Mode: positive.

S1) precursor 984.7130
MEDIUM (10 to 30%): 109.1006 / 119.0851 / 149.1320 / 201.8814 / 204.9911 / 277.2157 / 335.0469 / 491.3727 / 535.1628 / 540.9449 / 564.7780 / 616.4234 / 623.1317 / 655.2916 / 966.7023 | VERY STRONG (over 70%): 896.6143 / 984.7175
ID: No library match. No formula scored well. Mass differences fit H2O to 966.7023. By mass alone: 149.1320 C11H17+, 119.0851 C9H11+, 109.1006 C8H13+. RT 7.3 min. CE 35.

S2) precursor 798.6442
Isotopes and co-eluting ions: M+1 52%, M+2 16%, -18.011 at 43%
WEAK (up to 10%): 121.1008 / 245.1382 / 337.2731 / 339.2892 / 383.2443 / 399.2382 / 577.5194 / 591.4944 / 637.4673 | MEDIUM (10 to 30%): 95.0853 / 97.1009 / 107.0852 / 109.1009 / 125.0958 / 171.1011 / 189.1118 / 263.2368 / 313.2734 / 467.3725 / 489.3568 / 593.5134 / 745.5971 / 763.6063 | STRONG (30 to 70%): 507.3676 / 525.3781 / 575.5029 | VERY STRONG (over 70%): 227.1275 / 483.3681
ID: Best ion formula, uncertain: C46H88NO9+. RT 7.3 min. CE 35.
Annotated peaks: 95.0853: C7H11+ | 97.1009: C7H13+ | 107.0852: C8H11+ | 109.1009: C8H13+ | 121.1008: C9H13+ | 125.0958: C8H13O+ | 171.1011: C9H15O3+ | 189.1118: C9H17O4+ | 227.1275: C12H19O4+ | 245.1382: C12H21O5+ | 263.2368: C18H31O+ | 313.2734: C19H37O3+ | 337.2731: C21H37O3+ | 339.2892: C21H39O3+ | 399.2382: C21H35O7+ | 467.3725: C28H51O5+ | 483.3681: C28H51O6+ | 525.3781: C30H53O7+ | 575.5029: C37H67O4+ | 577.5194: C37H69O4+ | 593.5134: C37H69O5+ | 745.5971: C46H81O7+ (2 H2O + NH3 lost) | 763.6063: C46H83O8+ (H2O + NH3 lost)

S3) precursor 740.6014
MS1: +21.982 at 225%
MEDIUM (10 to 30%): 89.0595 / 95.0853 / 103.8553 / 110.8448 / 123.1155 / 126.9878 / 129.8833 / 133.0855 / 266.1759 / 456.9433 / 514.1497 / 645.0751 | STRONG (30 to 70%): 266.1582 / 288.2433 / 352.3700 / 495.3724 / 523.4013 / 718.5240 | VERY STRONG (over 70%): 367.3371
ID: Best ion formula, uncertain: C43H82NO8+. This scan alone may not settle the call. RT 7.4 min. CE 35.

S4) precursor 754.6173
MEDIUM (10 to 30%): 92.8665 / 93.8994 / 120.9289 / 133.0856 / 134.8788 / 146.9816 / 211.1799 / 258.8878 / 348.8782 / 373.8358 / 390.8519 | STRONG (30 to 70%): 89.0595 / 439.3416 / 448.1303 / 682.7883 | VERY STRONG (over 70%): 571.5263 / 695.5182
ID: Best ion formula, uncertain: C44H84NO8+. This scan alone may not settle the call. RT 7.4 min. CE 35.

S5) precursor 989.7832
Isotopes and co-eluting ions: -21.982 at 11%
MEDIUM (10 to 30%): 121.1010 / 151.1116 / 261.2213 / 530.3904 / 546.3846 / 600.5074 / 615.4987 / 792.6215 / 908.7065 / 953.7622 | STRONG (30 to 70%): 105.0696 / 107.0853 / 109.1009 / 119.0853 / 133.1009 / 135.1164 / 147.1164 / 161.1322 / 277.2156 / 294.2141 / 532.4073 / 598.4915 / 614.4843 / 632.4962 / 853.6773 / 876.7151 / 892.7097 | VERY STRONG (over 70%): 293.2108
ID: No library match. No formula scored well. Mass differences fit 2 H2O to 953.7622. By mass alone: 161.1322 C12H17+, 151.1116 C10H15O+, 147.1164 C11H15+, 135.1164 C10H15+, 133.1009 C10H13+, 121.1010 C9H13+, 119.0853 C9H11+, 109.1009 C8H13+, 107.0853 C8H11+, 105.0696 C8H9+. RT 7.4 min. CE 35.

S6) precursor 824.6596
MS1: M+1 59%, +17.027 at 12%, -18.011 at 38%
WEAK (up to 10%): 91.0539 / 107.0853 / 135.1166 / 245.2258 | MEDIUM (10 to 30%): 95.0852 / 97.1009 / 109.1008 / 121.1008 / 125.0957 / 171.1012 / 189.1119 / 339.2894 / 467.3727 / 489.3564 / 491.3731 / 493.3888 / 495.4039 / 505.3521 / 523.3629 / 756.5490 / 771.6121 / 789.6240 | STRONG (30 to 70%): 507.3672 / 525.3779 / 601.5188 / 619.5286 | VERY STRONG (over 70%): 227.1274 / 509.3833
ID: Best ion formula, uncertain: C48H90NO9+. RT 7.4 min. CE 35.
Annotated peaks: 91.0539: C7H7+ | 95.0852: C7H11+ | 97.1009: C7H13+ | 107.0853: C8H11+ | 109.1008: C8H13+ | 121.1008: C9H13+ | 125.0957: C8H13O+ | 135.1166: C10H15+ | 171.1012: C9H15O3+ | 189.1119: C9H17O4+ | 227.1274: C12H19O4+ | 245.2258: C18H29+ | 339.2894: C21H39O3+ | 467.3727: C28H51O5+ | 491.3731: C30H51O5+ | 493.3888: C30H53O5+ | 495.4039: C30H55O5+ | 507.3672: C30H51O6+ | 509.3833: C30H53O6+ | 523.3629: C30H51O7+ | 525.3779: C30H53O7+ | 601.5188: C39H69O4+ | 619.5286: C39H71O5+ | 771.6121: C48H83O7+ (2 H2O + NH3 lost) | 789.6240: C48H85O8+ (H2O + NH3 lost)

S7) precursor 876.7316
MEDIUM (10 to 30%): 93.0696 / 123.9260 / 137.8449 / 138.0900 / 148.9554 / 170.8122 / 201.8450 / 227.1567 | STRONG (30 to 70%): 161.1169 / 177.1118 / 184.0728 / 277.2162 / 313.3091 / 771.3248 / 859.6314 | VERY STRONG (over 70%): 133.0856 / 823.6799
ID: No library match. No formula scored well. By mass alone: 161.1169 C8H17O3+, 133.0856 C6H13O3+, 93.0696 C7H9+. RT 7.4 min. CE 35.

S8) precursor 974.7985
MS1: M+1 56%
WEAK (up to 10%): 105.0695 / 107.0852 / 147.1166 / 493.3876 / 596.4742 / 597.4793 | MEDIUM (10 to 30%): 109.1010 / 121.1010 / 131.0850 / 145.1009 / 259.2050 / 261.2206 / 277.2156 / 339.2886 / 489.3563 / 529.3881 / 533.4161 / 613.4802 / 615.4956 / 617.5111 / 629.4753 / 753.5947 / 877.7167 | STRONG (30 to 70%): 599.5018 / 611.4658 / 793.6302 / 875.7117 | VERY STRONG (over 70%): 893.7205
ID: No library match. No formula scored well. By mass alone: 147.1166 C11H15+, 145.1009 C11H13+, 131.0850 C10H11+, 121.1010 C9H13+, 109.1010 C8H13+, 107.0852 C8H11+, 105.0695 C8H9+. RT 7.4 min. CE 35.

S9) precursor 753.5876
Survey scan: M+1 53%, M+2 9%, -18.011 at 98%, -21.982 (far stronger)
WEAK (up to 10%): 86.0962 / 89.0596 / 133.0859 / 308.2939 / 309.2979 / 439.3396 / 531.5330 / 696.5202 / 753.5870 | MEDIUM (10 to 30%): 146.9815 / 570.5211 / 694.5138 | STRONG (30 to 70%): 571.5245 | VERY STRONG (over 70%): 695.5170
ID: Best ion formula, uncertain: C41H83N2NaO6P+. Class: Sphingolipids. RT 7.4 min. CE 35.
Annotated peaks: 86.0962: C5H12N+ | 146.9815: C2H5NaO4P+ | 694.5138: C38H74NNaO6P+ (C3H9N lost) | 753.5870: C41H83N2NaO6P+ (precursor)

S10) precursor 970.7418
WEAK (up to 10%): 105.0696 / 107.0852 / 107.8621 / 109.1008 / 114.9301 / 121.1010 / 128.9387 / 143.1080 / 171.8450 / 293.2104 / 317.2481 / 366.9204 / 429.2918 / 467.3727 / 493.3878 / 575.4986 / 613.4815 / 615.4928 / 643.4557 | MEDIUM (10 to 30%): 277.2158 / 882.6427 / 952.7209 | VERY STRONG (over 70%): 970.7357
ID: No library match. No formula scored well. By mass alone: 121.1010 C9H13+, 109.1008 C8H13+, 107.0852 C8H11+, 105.0696 C8H9+. RT 7.4 min. CE 35.

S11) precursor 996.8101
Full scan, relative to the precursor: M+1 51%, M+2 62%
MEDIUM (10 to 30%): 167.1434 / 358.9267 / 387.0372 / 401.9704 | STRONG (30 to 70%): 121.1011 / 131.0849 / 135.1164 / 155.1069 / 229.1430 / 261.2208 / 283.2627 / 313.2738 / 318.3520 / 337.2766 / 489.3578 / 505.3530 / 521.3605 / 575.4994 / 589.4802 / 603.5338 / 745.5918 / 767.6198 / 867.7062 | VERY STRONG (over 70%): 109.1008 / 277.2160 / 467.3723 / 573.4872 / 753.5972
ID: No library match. No formula scored well. By mass alone: 135.1164 C10H15+, 131.0849 C10H11+, 121.1011 C9H13+, 109.1008 C8H13+. RT 7.4 min. CE 35.

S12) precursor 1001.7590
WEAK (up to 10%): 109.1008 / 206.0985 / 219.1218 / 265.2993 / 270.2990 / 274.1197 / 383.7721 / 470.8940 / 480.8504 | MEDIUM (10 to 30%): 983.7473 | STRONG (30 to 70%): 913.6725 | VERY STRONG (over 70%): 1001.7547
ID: Best ion formula, uncertain: C65H102NaO6+. This ion alone may not settle the call. RT 7.5 min. CE 35.

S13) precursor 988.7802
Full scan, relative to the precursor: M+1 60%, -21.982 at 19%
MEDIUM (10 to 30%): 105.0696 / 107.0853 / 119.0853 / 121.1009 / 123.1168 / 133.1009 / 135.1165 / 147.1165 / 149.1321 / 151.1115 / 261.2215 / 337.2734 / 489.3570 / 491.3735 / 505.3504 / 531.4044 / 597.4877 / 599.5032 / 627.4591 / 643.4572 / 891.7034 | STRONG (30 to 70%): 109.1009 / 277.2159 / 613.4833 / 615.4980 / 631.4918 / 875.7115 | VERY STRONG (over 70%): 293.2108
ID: Best ion formula, uncertain: C59H106NO10+. RT 7.5 min. CE 35.
Annotated peaks: 105.0696: C8H9+ | 107.0853: C8H11+ | 109.1009: C8H13+ | 119.0853: C9H11+ | 121.1009: C9H13+ | 123.1168: C9H15+ | 133.1009: C10H13+ | 135.1165: C10H15+ | 147.1165: C11H15+ | 149.1321: C11H17+ | 151.1115: C10H15O+ | 261.2215: C18H29O+ | 277.2159: C18H29O2+ | 293.2108: C18H29O3+ | 337.2734: C21H37O3+ | 489.3570: C30H49O5+ | 491.3735: C30H51O5+ | 505.3504: C30H49O6+ | 597.4877: C39H65O4+ | 599.5032: C39H67O4+ | 613.4833: C39H65O5+ | 615.4980: C39H67O5+ | 627.4591: C39H63O6+ | 631.4918: C39H67O6+ | 643.4572: C39H63O7+ | 875.7115: C57H95O6+ | 891.7034: C57H95O7+ (C2H11NO3 lost)

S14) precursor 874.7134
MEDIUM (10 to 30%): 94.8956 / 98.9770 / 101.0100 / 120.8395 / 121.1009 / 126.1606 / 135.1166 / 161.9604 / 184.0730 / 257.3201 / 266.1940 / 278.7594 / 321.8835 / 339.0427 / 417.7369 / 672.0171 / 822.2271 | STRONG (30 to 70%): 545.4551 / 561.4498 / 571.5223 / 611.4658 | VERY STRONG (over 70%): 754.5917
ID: Best ion formula, uncertain: C53H96NO8+. This scan alone may not settle the call. Much of the strong signal is not assigned to this ion. RT 7.5 min. CE 35.

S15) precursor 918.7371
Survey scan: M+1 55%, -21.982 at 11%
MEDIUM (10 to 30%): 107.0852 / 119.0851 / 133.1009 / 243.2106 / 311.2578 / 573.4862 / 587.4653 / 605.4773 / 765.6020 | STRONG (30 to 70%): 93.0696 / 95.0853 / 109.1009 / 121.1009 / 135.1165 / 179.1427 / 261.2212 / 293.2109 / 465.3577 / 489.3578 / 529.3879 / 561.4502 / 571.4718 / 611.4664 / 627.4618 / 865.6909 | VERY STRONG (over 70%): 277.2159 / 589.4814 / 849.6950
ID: Best ion formula, uncertain: C55H100NO9+. RT 7.5 min. CE 35.
Annotated peaks: 93.0696: C7H9+ | 95.0853: C7H11+ | 107.0852: C8H11+ | 109.1009: C8H13+ | 119.0851: C9H11+ | 121.1009: C9H13+ | 133.1009: C10H13+ | 135.1165: C10H15+ | 179.1427: C12H19O+ | 243.2106: C18H27+ | 261.2212: C18H29O+ | 277.2159: C18H29O2+ | 293.2109: C18H29O3+ | 311.2578: C19H35O3+ | 465.3577: C28H49O5+ | 489.3578: C30H49O5+ | 529.3879: C33H53O5+ | 561.4502: C35H61O5+ | 571.4718: C37H63O4+ | 573.4862: C37H65O4+ | 587.4653: C37H63O5+ | 589.4814: C37H65O5+ | 605.4773: C37H65O6+ | 865.6909: C55H93O7+ (2 H2O + NH3 lost)

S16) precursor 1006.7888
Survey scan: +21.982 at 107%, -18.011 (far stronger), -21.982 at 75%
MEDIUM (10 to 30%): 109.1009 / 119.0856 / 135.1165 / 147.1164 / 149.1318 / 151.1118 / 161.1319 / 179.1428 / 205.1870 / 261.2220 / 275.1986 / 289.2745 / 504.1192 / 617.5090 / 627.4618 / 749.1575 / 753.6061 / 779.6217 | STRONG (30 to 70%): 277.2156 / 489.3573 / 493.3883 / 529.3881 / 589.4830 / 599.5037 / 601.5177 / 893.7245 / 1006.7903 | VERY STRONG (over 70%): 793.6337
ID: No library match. No formula scored well. By mass alone: 161.1319 C12H17+, 151.1118 C10H15O+, 149.1318 C11H17+, 147.1164 C11H15+, 135.1165 C10H15+, 119.0856 C9H11+, 109.1009 C8H13+. RT 7.5 min. CE 35.

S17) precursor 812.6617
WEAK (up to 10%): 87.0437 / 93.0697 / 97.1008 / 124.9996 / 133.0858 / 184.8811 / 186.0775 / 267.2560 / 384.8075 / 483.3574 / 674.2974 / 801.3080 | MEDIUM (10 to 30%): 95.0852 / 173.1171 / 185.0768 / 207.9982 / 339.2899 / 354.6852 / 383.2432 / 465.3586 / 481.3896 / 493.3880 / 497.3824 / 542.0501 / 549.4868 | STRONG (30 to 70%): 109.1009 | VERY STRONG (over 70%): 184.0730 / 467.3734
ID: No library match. No formula scored well. By mass alone: 173.1171 C9H17O3+, 133.0858 C6H13O3+, 109.1009 C8H13+, 97.1008 C7H13+, 95.0852 C7H11+, 93.0697 C7H9+, 87.0437 C4H7O2+. The spectrum may be mixed. RT 7.5 min. CE 35.

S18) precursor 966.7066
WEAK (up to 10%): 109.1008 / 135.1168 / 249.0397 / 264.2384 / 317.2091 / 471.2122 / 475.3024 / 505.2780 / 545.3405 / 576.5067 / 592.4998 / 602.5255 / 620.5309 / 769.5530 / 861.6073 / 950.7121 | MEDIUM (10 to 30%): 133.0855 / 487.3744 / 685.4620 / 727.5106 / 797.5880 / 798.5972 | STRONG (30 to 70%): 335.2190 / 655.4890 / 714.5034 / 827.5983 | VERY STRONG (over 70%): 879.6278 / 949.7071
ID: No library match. No formula scored well. By mass alone: 135.1168 C10H15+, 133.0855 C6H13O3+, 109.1008 C8H13+. RT 7.5 min. CE 35.

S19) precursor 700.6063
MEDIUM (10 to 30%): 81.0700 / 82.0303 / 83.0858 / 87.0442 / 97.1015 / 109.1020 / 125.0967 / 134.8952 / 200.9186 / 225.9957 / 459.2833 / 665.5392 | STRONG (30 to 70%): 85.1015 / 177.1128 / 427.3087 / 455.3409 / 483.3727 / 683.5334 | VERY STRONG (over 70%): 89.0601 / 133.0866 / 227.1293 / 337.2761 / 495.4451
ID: Best ion formula, uncertain: C41H82NO7+. The spectrum may be mixed. RT 7.5 min. CE 35.

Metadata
Source: Homo sapiens
Acquired on: Obitrap ID-X Tribrid
Sample: clinical group: deceased body donor; method: reversed-phase C18, positive ESI, lipidomics; material: tibial bone; time: 2-10 days (fresh, pre-placement); decomposition stage: Fresh
Project: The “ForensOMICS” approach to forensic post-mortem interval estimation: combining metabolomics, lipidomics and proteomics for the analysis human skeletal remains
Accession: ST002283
